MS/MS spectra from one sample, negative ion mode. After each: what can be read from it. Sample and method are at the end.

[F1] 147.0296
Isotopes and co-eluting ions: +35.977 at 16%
BIG PEAKS, above 40% of base peak: 44.999 [CHO2-], 61.990
SMALL PEAKS, below 10%: 59.016
ID: Best ion formula, uncertain: C5H7O5-. Observed at 3.3 min. CE 30.

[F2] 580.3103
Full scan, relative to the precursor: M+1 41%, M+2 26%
BIG PEAKS, above 40% of base peak: 520.294 [C24H49ClNNaO5P- (C2H4O2 lost)]
ID: Best ion formula, uncertain: C26H53ClNNaO7P-. Another ion of the same compound would help confirm this. Observed at 3.3 min. CE 30.

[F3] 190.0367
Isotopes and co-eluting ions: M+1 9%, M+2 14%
BIG PEAKS, above 40% of base peak: 41.998 [CNO-], 100.004 [C3H2NO3- (C3H6O3 lost)]
MID-SIZE PEAKS, 10-40%: 40.020 [C2H2N-], 68.016, 70.028 [C3H4NO-], 98.024 [C4H4NO2- (C2H4O4 lost)], 100.042
SMALL PEAKS, below 10%: 59.013 [C2H3O2-], 61.989
ID: Likely formula C6H9NO6 ([M-H]-, ion C6H8NO6-). Class: Carboxylic acids and derivatives. Observed at 3.3 min. CE 30.
Possible structures for C6H9NO6 [M-H]- (probability): 3-hydroxy-2-[(2-methoxy-2-oxoacetyl)amino]propanoic acid, COC(=O)C(=O)NC(CO)C(=O)O (12%); Nitrilotriacetic acid, O=C(O)CN(CC(=O)O)CC(=O)O (3%); other (85%)

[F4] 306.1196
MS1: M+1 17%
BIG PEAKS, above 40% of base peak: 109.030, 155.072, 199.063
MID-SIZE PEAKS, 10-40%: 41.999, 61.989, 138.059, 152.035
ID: Ranked ion formulas (unconfirmed): C12H20NO8- 0.74; C13H24NO3S2- 0.09. If C12H20NO8-: main product ions: 199.063 C9H11O5-, 155.072 C8H11O3-, 152.035 C7H6NO3-, 109.030 C6H5O2-, 41.999 CNO-. Observed at 3.3 min. CE 30.

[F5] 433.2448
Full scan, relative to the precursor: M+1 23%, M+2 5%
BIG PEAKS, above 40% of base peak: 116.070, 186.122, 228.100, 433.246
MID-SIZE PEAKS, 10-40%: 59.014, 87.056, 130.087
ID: Low-mass fragments fit 87.056 C3H7N2O-, 59.014 C2H3O2-. Observed at 3.3 min. CE 30.

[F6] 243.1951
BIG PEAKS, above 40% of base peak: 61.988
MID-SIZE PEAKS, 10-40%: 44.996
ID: The ion is C14H27O3-. A better scan would help confirm this. Some main peaks are unassigned, so the spectrum may be mixed. Observed at 3.3 min. CE 30.

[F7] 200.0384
BIG PEAKS, above 40% of base peak: 61.989
MID-SIZE PEAKS, 10-40%: 116.072
SMALL PEAKS, below 10%: 96.996 [CH5O3S-]
ID: Best ion formula, uncertain: C8H10NO3S-. The spectrum may be mixed. Observed at 3.3 min. CE 30.

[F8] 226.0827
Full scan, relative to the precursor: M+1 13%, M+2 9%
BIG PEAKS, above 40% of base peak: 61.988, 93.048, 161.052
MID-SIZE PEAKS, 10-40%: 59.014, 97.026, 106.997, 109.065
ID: The ion is C9H12N3O4-. A better scan would help confirm this. Some main peaks are unassigned, so the spectrum may be mixed. Observed at 3.3 min. CE 30.

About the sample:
Acquired on: ABI Sciex 6600 TripleTOF
Preparation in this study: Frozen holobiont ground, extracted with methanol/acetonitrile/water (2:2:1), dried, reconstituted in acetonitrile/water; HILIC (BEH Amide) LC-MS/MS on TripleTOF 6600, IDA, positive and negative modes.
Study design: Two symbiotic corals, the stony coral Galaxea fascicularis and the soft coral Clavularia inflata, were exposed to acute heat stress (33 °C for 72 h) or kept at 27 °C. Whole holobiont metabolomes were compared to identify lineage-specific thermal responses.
Method: HILIC, negative mode
Run type: pooled QC
Sample metadata: sample source: holobiont; material: Holobiont
Dataset: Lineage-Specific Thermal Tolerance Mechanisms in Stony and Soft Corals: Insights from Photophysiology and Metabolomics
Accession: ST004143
